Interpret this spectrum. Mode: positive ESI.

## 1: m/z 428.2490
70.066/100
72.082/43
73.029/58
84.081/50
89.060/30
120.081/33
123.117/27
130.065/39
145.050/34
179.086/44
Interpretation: Ranked ion formulas (unconfirmed): C18H38NO10+ (63% of fragment height). If C18H38NO10+: main product ions: 179.086 C14H11+, 145.050 C6H9O4+, 123.117 C9H15+, 89.060 C4H9O2+, 73.029 C3H5O2+. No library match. Eluted at 5.1 min. CE 55.

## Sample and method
Sample origin: Bacteroides thetaiotaomicron
Acquired on: Thermo Q-Exactive HF
Preparation in this study: Microbial cells quenched; polyamines Fmoc-derivatized and run on C18 LC-HRMS (positive); polar extracts (MTBE/water) run on ZIC-pHILIC, Q-Exactive HF, 24 h 13C-inulin incubation.
Sample metadata: strain: ATCC 29148; material: microbial cells; treatment: 13C-labelled inulin tracer; time: 24 h; method: Fmoc-derivatization-LC-HRMS
Study: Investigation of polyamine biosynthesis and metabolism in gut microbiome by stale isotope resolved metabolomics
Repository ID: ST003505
